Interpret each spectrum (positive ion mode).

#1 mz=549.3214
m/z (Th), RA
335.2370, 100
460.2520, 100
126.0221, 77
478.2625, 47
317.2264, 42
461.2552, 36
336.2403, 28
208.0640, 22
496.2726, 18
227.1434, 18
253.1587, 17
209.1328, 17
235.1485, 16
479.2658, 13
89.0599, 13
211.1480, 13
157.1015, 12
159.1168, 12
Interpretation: Best ion formula, uncertain: C26H49N2O8S+. Another ion of the same compound would help confirm this. Estimated probability 0.88. RT 2.3 min.
Peaks: m/z 89.0599 C4H9O2+ | m/z 126.0221 C2H8NO3S+ | m/z 157.1015 C12H13+ | m/z 159.1168 C12H15+ | m/z 208.0640 C7H14NO4S+ | m/z 211.1480 C16H19+ | m/z 227.1434 C16H19O+ | m/z 317.2264 C16H33N2O2S+ | m/z 460.2520 C26H38NO4S+ (H11NO4 lost) | m/z 478.2625 C26H40NO5S+ (H9NO3 lost) | m/z 496.2726 C26H42NO6S+ (2 H2O + NH3 lost)

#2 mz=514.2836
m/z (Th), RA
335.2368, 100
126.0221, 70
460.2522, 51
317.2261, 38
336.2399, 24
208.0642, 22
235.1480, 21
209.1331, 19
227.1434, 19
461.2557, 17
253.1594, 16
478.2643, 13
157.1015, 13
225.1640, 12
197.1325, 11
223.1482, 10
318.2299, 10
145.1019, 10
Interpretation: Tentatively 7-oxo-taurodeoxycholate, CC(CCC(=O)NCCS(=O)(=O)O)C1CCC2C3C(=O)CC4CC(O)CCC4(C)C3CC(O)C12C (C26H43NO7S, [M+H]+). Estimated probability 0.53. RT 2.3 min.
Peaks: m/z 126.0221 C2H8NO3S+ | m/z 145.1019 C11H13+ | m/z 157.1015 C12H13+ | m/z 197.1325 C15H17+ | m/z 208.0642 C7H14NO4S+ | m/z 209.1331 C16H17+ | m/z 223.1482 C17H19+ | m/z 225.1640 C17H21+ | m/z 227.1434 C16H19O+ | m/z 235.1480 C18H19+ | m/z 253.1594 C18H21O+ | m/z 317.2261 C24H29+ | m/z 335.2368 C24H31O+ | m/z 460.2522 C26H38NO4S+ (3 H2O lost) | m/z 478.2643 C26H40NO5S+ (2 H2O lost)
Possible structures for C26H43NO7S [M+H]+ (probability): 0.53 7-oxo-taurodeoxycholate, CC(CCC(=O)NCCS(=O)(=O)O)C1CCC2C3C(=O)CC4CC(O)CCC4(C)C3CC(O)C12C | 0.47 something else

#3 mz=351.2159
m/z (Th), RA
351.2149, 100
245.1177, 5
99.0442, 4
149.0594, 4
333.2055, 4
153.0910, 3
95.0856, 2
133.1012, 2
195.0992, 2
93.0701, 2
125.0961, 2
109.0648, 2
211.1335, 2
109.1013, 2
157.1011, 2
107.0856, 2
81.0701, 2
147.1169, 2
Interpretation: The ion is C20H31O5+. This scan alone may not settle the call. Estimated probability 0.96. RT 2.6 min.
Peaks: m/z 81.0701 C6H9+ | m/z 93.0701 C7H9+ | m/z 95.0856 C7H11+ | m/z 99.0442 C5H7O2+ | m/z 107.0856 C8H11+ | m/z 109.0648 C7H9O+ | m/z 109.1013 C8H13+ | m/z 125.0961 C8H13O+ | m/z 133.1012 C10H13+ | m/z 147.1169 C11H15+ | m/z 149.0594 C9H9O2+ | m/z 153.0910 C9H13O2+ | m/z 157.1011 C12H13+ | m/z 211.1335 C12H19O3+ | m/z 333.2055 C20H29O4+ (H2O lost) | m/z 351.2149 C20H31O5+ precursor

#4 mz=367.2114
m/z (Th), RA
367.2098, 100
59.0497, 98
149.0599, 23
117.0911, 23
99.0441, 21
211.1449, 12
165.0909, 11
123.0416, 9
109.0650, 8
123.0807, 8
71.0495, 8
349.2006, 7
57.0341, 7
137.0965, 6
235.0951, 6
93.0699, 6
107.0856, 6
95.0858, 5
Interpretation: Best ion formula, uncertain: C20H31O6+. This scan alone may not settle the call. Estimated probability 0.76. RT 2.7 min.
Peaks: m/z 57.0341 C3H5O+ | m/z 59.0497 C3H7O+ | m/z 71.0495 C4H7O+ | m/z 93.0699 C7H9+ | m/z 95.0858 C7H11+ | m/z 99.0441 C5H7O2+ | m/z 107.0856 C8H11+ | m/z 109.0650 C7H9O+ | m/z 117.0911 C6H13O2+ | m/z 123.0807 C8H11O+ | m/z 137.0965 C9H13O+ | m/z 149.0599 C9H9O2+ | m/z 165.0909 C10H13O2+ | m/z 235.0951 C13H15O4+ | m/z 349.2006 C20H29O5+ (H2O lost) | m/z 367.2098 C20H31O6+ precursor

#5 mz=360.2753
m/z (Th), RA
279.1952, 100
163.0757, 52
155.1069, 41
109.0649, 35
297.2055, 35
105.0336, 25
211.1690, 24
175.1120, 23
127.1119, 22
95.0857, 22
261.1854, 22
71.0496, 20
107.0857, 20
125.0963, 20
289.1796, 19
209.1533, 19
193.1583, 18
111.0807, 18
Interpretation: Best ion formula, uncertain: C19H38NO5+. This spectrum alone may not be enough to confirm it. Estimated probability 0.51. RT 2.7 min.
Peaks: m/z 71.0496 C4H7O+ | m/z 95.0857 C7H11+ | m/z 105.0336 C7H5O+ | m/z 107.0857 C8H11+ | m/z 109.0649 C7H9O+ | m/z 111.0807 C7H11O+ | m/z 125.0963 C8H13O+ | m/z 127.1119 C8H15O+ | m/z 155.1069 C9H15O2+ | m/z 163.0757 C10H11O2+ | m/z 175.1120 C12H15O+ | m/z 193.1583 C13H21O+ | m/z 211.1690 C13H23O2+ | m/z 261.1854 C17H25O2+ (C2H13NO3 lost) | m/z 279.1952 C17H27O3+ (C2H11NO2 lost) | m/z 297.2055 C17H29O4+ (C2H9NO lost)

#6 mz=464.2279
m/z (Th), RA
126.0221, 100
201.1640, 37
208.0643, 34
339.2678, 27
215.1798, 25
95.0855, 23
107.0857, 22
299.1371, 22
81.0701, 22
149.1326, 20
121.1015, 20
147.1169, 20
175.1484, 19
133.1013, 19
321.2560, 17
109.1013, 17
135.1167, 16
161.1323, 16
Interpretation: Best ion formula, uncertain: C22H35NNaO8+. Another ion of the same compound would help confirm this. Estimated probability 0.79. RT 2.7 min.
Peaks: m/z 81.0701 C6H9+ | m/z 95.0855 C7H11+ | m/z 107.0857 C8H11+ | m/z 109.1013 C8H13+ | m/z 121.1015 C9H13+ | m/z 133.1013 C10H13+ | m/z 135.1167 C10H15+ | m/z 147.1169 C11H15+ | m/z 149.1326 C11H17+ | m/z 161.1323 C12H17+ | m/z 175.1484 C13H19+ | m/z 201.1640 C15H21+ | m/z 215.1798 C16H23+ | m/z 299.1371 C14H21NO6+•

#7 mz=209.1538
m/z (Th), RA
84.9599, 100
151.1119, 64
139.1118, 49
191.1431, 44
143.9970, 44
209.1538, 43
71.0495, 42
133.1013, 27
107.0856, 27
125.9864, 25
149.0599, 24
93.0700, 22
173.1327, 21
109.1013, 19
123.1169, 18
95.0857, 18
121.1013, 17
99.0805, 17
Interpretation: C13H21O2+; most likely C13H20O2 as [M+H]+. No structure assigned. This scan alone may not settle the call. Estimated probability 0.79. RT 2.8 min.
Peaks: m/z 71.0495 C4H7O+ | m/z 93.0700 C7H9+ | m/z 95.0857 C7H11+ | m/z 99.0805 C6H11O+ | m/z 107.0856 C8H11+ | m/z 109.1013 C8H13+ | m/z 121.1013 C9H13+ (C4H8O2 lost) | m/z 123.1169 C9H15+ (C4H6O2 lost) | m/z 133.1013 C10H13+ (C3H8O2 lost) | m/z 139.1118 C9H15O+ (C4H6O lost) | m/z 151.1119 C10H15O+ (C3H6O lost) | m/z 173.1327 C13H17+ (2 H2O lost) | m/z 191.1431 C13H19O+ (H2O lost) | m/z 209.1538 C13H21O2+ precursor
Possible structures for C13H20O2 [M+H]+ (probability): 0.24 CC(=O)C=CC12OC1(C)CCCC2(C)C | 0.76 something else

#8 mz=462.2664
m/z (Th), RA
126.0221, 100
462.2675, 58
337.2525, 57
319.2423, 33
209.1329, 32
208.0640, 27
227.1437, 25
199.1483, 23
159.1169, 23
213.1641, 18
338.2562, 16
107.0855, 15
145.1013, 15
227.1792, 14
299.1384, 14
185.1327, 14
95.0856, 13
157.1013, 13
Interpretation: Best ion formula, uncertain: C26H40NO4S+. Estimated probability 0.64. RT 2.8 min.
Peaks: m/z 95.0856 C7H11+ | m/z 107.0855 C8H11+ | m/z 126.0221 C2H8NO3S+ | m/z 145.1013 C11H13+ | m/z 157.1013 C12H13+ | m/z 159.1169 C12H15+ | m/z 185.1327 C14H17+ | m/z 199.1483 C15H19+ | m/z 208.0640 C7H14NO4S+ | m/z 209.1329 C16H17+ | m/z 213.1641 C16H21+ | m/z 227.1437 C16H19O+ | m/z 227.1792 C17H23+ | m/z 319.2423 C24H31+ | m/z 337.2525 C24H33O+ | m/z 462.2675 C26H40NO4S+ precursor

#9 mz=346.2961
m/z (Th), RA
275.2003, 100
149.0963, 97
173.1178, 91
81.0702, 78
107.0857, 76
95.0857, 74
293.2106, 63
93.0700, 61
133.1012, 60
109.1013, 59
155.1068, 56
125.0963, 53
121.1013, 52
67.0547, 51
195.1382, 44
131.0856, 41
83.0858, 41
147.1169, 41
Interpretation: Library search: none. No confident formula. By mass alone: 133.1012 C10H13+, 131.0856 C10H11+, 121.1013 C9H13+, 109.1013 C8H13+, 107.0857 C8H11+, 95.0857 C7H11+, 93.0700 C7H9+, 83.0858 C6H11+, 81.0702 C6H9+, 67.0547 C5H7+. RT 2.9 min.

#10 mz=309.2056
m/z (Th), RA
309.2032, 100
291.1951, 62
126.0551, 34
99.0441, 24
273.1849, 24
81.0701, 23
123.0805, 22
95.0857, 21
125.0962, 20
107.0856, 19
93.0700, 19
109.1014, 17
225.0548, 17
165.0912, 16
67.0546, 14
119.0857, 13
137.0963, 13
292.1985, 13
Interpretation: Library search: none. No confident formula. Neutral losses: H2O to 291.1951, 2 H2O to 273.1849. By mass alone: 119.0857 C9H11+, 109.1014 C8H13+, 107.0856 C8H11+, 95.0857 C7H11+, 93.0700 C7H9+, 81.0701 C6H9+, 67.0546 C5H7+. RT 3.1 min.

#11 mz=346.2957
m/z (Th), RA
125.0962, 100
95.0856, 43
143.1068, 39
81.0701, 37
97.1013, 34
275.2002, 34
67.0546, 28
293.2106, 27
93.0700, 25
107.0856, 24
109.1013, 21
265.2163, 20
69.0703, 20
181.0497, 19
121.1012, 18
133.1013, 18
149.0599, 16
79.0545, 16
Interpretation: Best ion formula, uncertain: C19H40NO4+. Estimated probability 0.55. RT 3.1 min.
Peaks: m/z 67.0546 C5H7+ | m/z 69.0703 C5H9+ | m/z 79.0545 C6H7+ | m/z 81.0701 C6H9+ | m/z 93.0700 C7H9+ | m/z 95.0856 C7H11+ | m/z 97.1013 C7H13+ | m/z 107.0856 C8H11+ | m/z 109.1013 C8H13+ | m/z 121.1012 C9H13+ | m/z 125.0962 C8H13O+ | m/z 133.1013 C10H13+ | m/z 143.1068 C8H15O2+ | m/z 265.2163 C17H29O2+ (C2H11NO2 lost)

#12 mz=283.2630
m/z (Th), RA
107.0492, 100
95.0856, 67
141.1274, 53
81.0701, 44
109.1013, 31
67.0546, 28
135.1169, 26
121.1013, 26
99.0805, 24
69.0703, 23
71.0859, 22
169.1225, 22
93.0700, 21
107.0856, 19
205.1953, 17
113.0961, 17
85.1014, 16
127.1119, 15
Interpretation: The ion is C18H35O2+. Estimated probability 1.00. RT 3.1 min.
Peaks: m/z 67.0546 C5H7+ | m/z 69.0703 C5H9+ | m/z 71.0859 C5H11+ | m/z 81.0701 C6H9+ | m/z 85.1014 C6H13+ | m/z 93.0700 C7H9+ | m/z 95.0856 C7H11+ | m/z 99.0805 C6H11O+ | m/z 107.0856 C8H11+ | m/z 109.1013 C8H13+ | m/z 113.0961 C7H13O+ | m/z 121.1013 C9H13+ | m/z 127.1119 C8H15O+ | m/z 135.1169 C10H15+ | m/z 141.1274 C9H17O+ | m/z 169.1225 C10H17O2+ | m/z 205.1953 C15H25+ (C3H10O2 lost)

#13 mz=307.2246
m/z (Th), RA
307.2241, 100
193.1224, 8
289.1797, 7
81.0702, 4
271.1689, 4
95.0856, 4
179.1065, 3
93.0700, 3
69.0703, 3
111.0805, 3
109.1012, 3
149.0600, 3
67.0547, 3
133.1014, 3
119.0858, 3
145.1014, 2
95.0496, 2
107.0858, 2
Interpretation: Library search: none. No confident formula. By mass alone: 145.1014 C11H13+, 133.1014 C10H13+, 109.1012 C8H13+, 107.0858 C8H11+, 95.0856 C7H11+, 93.0700 C7H9+, 81.0702 C6H9+, 69.0703 C5H9+, 67.0547 C5H7+. RT 3.2 min.

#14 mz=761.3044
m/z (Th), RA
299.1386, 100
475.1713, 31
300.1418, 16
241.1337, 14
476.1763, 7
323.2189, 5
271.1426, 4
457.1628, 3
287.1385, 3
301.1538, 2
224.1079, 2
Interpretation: C39H45N4O12+; most likely C39H44N4O12 as [M+H]+. No structure assigned. Estimated probability 0.93. RT 3.2 min.
Peaks: m/z 241.1337 C15H17N2O+ | m/z 299.1386 C17H19N2O3+ | m/z 323.2189 C14H31N2O6+
Possible structures for C39H44N4O12 [M+H]+ (probability): 0.25 Bilirubin glucuronide, C=CC1=C(C)C(=Cc2[nH]c(Cc3[nH]c(C=C4NC(=O)C(C)=C4C=C)c(C)c3CCC(=O)O)c(CCC(=O)OC3OC(C(=O)O)C(O)C(O)C3O)c2C)NC1=O | 0.21 mono(glucosyluronic acid)bilirubin, C=CC1=C(C)C(=Cc2[nH]c(Cc3[nH]c(C=C4NC(=O)C(C)=C4C=C)c(C)c3CCC(=O)OC3OC(C(=O)O)C(O)C(O)C3O)c(CCC(=O)O)c2C)NC1=O | 0.06 C=CC1=C(C)C(=Cc2[nH]c(Cc3[nH]c(C=C4NC(=O)C(C)=C4C=C)c(C)c3CCC(=O)O)c(CCC(=O)OC3C(O)OC(C(=O)O)C(O)C3O)c2C)NC1=O | 0.48 something else

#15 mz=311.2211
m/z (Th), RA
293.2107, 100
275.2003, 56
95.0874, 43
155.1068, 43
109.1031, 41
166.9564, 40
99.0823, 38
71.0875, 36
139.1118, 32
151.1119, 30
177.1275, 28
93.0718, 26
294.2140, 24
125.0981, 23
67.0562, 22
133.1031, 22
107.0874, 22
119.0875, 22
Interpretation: The ion is C18H31O4+. This scan alone may not settle the call. Some main peaks are unassigned, so the spectrum may be mixed. RT 3.2 min.

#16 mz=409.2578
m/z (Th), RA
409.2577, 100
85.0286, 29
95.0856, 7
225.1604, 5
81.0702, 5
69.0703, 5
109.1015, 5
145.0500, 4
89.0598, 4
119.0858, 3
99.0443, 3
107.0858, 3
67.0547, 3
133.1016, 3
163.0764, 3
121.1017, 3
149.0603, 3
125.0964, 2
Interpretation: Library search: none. Ranked ion formulas (unconfirmed): C23H37O6+, score 0.60. Under C23H37O6+: assigned ions: 163.0764 C10H11O2+, 149.0603 C9H9O2+, 145.0500 C6H9O4+, 133.1016 C10H13+, 125.0964 C8H13O+, 121.1017 C9H13+, 119.0858 C9H11+, 109.1015 C8H13+, 107.0858 C8H11+, 99.0443 C5H7O2+, 95.0856 C7H11+, 85.0286 C4H5O2+, 81.0702 C6H9+, 69.0703 C5H9+, 67.0547 C5H7+. RT 3.4 min.

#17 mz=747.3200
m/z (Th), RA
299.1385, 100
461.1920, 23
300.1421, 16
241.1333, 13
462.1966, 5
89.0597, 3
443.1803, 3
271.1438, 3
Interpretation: Tentatively C=CC1=C(C)C(=Cc2[nH]c(Cc3[nH]c(C=C4NC(=O)C(C)=C4C=C)c(C)c3CCC(=O)OCC3OC(O)C(O)C(O)C3O)c(CCC(=O)O)c2C)NC1=O or a related isomer (C39H46N4O11, [M+H]+). Estimated probability 0.52. RT 3.4 min.
Peaks: m/z 241.1333 C15H17N2O+ | m/z 299.1385 C17H19N2O3+ | m/z 461.1920 C23H29N2O8+
Possible structures for C39H46N4O11 [M+H]+ (probability): 0.08 C=CC1=C(C)C(=Cc2[nH]c(Cc3[nH]c(C=C4NC(=O)C(C)=C4C=C)c(C)c3CCC(=O)OCC3OC(O)C(O)C(O)C3O)c(CCC(=O)O)c2C)NC1=O | 0.08 C=CC1=C(C)C(=Cc2[nH]c(Cc3[nH]c(C=C4NC(=O)C(C)=C4C=C)c(C)c3CCC(=O)O)c(CCC(=O)OC3OC(CO)C(O)C(O)C3O)c2C)NC1=O | 0.03 C=CC1=C(C)C(=Cc2[nH]c(Cc3[nH]c(C=C4NC(=O)C(C)=C4C=C)c(C)c3CCC(=O)O)c(CCC(=O)OC3C(O)OC(CO)C(O)C3O)c2C)NC1=O (in silico) | 0.81 something else

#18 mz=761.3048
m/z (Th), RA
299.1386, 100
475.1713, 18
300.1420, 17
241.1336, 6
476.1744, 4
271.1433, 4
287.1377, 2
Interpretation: Tentatively Bilirubin glucuronide, C=CC1=C(C)C(=Cc2[nH]c(Cc3[nH]c(C=C4NC(=O)C(C)=C4C=C)c(C)c3CCC(=O)O)c(CCC(=O)OC3OC(C(=O)O)C(O)C(O)C3O)c2C)NC1=O or a related isomer (C39H44N4O12, [M+H]+). Class: Tetrapyrroles and derivatives. Estimated probability 0.53. RT 3.4 min.
Peaks: m/z 241.1336 C15H17N2O+ | m/z 299.1386 C17H19N2O3+ | m/z 475.1713 C23H27N2O9+
Possible structures for C39H44N4O12 [M+H]+ (probability): 0.23 Bilirubin glucuronide, C=CC1=C(C)C(=Cc2[nH]c(Cc3[nH]c(C=C4NC(=O)C(C)=C4C=C)c(C)c3CCC(=O)O)c(CCC(=O)OC3OC(C(=O)O)C(O)C(O)C3O)c2C)NC1=O | 0.21 mono(glucosyluronic acid)bilirubin, C=CC1=C(C)C(=Cc2[nH]c(Cc3[nH]c(C=C4NC(=O)C(C)=C4C=C)c(C)c3CCC(=O)OC3OC(C(=O)O)C(O)C(O)C3O)c(CCC(=O)O)c2C)NC1=O | 0.03 C=CC1=C(C)C(=Cc2[nH]c(Cc3[nH]c(C=C4NC(=O)C(C)=C4C=C)c(C)c3CCC(=O)O)c(CCC(=O)OC3C(O)C(O)OC(C(=O)O)C3O)c2C)NC1=O | 0.03 C=CC1=C(C)C(=Cc2[nH]c(Cc3[nH]c(C=C4NC(=O)C(C)=C4C=C)c(C)c3CCC(=O)O)c(CCC(=O)OC3C(O)OC(C(=O)O)C(O)C3O)c2C)NC1=O | 0.50 something else

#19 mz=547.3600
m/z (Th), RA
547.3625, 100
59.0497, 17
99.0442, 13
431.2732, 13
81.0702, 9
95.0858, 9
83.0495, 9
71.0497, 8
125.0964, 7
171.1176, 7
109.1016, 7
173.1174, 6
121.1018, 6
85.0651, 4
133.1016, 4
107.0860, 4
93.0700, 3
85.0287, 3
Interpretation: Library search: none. Ranked ion formulas (unconfirmed): C27H51N2O9+, score 0.10. By mass alone: 171.1176 C13H15+, 133.1016 C10H13+, 121.1018 C9H13+, 109.1016 C8H13+, 107.0860 C8H11+, 95.0858 C7H11+, 93.0700 C7H9+, 85.0287 C4H5O2+, 81.0702 C6H9+, 59.0497 C3H7O+. RT 3.4 min.

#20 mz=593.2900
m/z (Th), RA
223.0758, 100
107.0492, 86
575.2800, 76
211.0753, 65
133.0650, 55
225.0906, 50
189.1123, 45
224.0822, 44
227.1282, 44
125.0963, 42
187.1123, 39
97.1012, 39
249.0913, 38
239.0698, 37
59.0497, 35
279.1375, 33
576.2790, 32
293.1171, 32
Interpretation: Best ion formula, uncertain: C38H41O6+. Estimated probability 0.56. RT 3.6 min.
Peaks: m/z 59.0497 C3H7O+ | m/z 97.1012 C7H13+ | m/z 107.0492 C7H7O+ | m/z 125.0963 C8H13O+ | m/z 133.0650 C9H9O+ | m/z 187.1123 C13H15O+ | m/z 189.1123 C9H17O4+ | m/z 211.0753 C14H11O2+ | m/z 223.0758 C15H11O2+ | m/z 224.0822 C15H12O2+• | m/z 225.0906 C15H13O2+ | m/z 227.1282 C12H19O4+ | m/z 239.0698 C15H11O3+ | m/z 249.0913 C17H13O2+ | m/z 279.1375 C19H19O2+ | m/z 293.1171 C19H17O3+ | m/z 575.2800 C38H39O5+ (H2O lost)

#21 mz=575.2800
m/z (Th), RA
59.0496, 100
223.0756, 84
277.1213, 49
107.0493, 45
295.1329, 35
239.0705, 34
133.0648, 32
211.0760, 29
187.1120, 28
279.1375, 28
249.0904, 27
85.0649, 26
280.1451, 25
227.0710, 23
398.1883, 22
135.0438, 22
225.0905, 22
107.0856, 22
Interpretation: Best ion formula, uncertain: C38H39O5+. This scan alone may not settle the call. Estimated probability 0.59. RT 3.8 min.
Peaks: m/z 59.0496 C3H7O+ | m/z 85.0649 C5H9O+ | m/z 107.0493 C7H7O+ | m/z 107.0856 C8H11+ | m/z 133.0648 C9H9O+ | m/z 135.0438 C8H7O2+ | m/z 187.1120 C13H15O+ | m/z 211.0760 C14H11O2+ | m/z 223.0756 C15H11O2+ | m/z 225.0905 C15H13O2+ | m/z 227.0710 C14H11O3+ | m/z 239.0705 C15H11O3+ | m/z 249.0904 C17H13O2+ | m/z 277.1213 C19H17O2+ | m/z 279.1375 C19H19O2+ | m/z 280.1451 C19H20O2+• | m/z 295.1329 C19H19O3+ | m/z 398.1883 C27H26O3+•

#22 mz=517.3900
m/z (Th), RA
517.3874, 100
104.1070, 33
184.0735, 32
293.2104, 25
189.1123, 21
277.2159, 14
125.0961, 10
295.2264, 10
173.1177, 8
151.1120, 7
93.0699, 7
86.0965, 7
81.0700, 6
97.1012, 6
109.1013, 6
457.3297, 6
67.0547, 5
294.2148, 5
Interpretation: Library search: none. No confident formula. By mass alone: 109.1013 C8H13+, 104.1070 C5H14NO+, 97.1012 C7H13+, 93.0699 C7H9+, 86.0965 C5H12N+, 81.0700 C6H9+, 67.0547 C5H7+. Possible markers: 104.1070 (choline). RT 3.8 min.

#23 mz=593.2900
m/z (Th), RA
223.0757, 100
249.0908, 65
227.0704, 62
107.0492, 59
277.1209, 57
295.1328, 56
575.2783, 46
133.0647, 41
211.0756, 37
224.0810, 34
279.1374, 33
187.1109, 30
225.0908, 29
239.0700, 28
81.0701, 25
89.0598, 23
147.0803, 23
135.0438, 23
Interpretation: Best ion formula, uncertain: C38H41O6+. Estimated probability 0.56. RT 3.8 min.
Peaks: m/z 81.0701 C6H9+ | m/z 107.0492 C7H7O+ | m/z 133.0647 C9H9O+ | m/z 135.0438 C8H7O2+ | m/z 147.0803 C10H11O+ | m/z 187.1109 C13H15O+ | m/z 211.0756 C14H11O2+ | m/z 223.0757 C15H11O2+ | m/z 225.0908 C15H13O2+ | m/z 227.0704 C14H11O3+ | m/z 239.0700 C15H11O3+ | m/z 249.0908 C17H13O2+ | m/z 277.1209 C19H17O2+ | m/z 279.1374 C19H19O2+ | m/z 295.1328 C19H19O3+ | m/z 575.2783 C38H39O5+ (H2O lost)

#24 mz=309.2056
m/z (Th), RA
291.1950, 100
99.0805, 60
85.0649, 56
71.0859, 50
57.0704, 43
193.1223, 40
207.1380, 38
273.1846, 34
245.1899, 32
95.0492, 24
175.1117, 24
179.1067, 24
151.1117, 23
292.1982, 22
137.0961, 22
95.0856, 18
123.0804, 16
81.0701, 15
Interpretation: A weak lead: FA 18:4;O2, C18H28O4, [M+H]+. Estimated probability 0.67. RT 3.8 min.
Peaks: m/z 57.0704 C4H9+ | m/z 71.0859 C5H11+ | m/z 81.0701 C6H9+ | m/z 85.0649 C5H9O+ | m/z 95.0492 C6H7O+ | m/z 95.0856 C7H11+ | m/z 99.0805 C6H11O+ | m/z 123.0804 C8H11O+ | m/z 137.0961 C9H13O+ | m/z 151.1117 C10H15O+ | m/z 175.1117 C12H15O+ | m/z 179.1067 C11H15O2+ | m/z 193.1223 C12H17O2+ | m/z 207.1380 C13H19O2+ | m/z 245.1899 C17H25O+ (CH2O2 + H2O lost) | m/z 273.1846 C18H25O2+ (2 H2O lost) | m/z 291.1950 C18H27O3+ (H2O lost)

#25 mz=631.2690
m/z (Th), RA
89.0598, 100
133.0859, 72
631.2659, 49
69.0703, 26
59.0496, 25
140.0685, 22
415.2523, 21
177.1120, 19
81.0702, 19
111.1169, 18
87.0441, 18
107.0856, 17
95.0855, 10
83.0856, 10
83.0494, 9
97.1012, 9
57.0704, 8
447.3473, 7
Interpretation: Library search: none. No confident formula. By mass alone: 111.1169 C8H15+, 107.0856 C8H11+, 97.1012 C7H13+, 95.0855 C7H11+, 89.0598 C4H9O2+, 87.0441 C4H7O2+, 83.0856 C6H11+, 81.0702 C6H9+, 69.0703 C5H9+, 59.0496 C3H7O+, 57.0704 C4H9+. Possible markers: 89.0598 (polyethylene glycol unit). RT 3.8 min.

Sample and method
Species: Homo sapiens
MS platform: Q Exactive
Extract: ethanol-water (9:1)
Material: feces
Method: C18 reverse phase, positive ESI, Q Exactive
Time: day 6
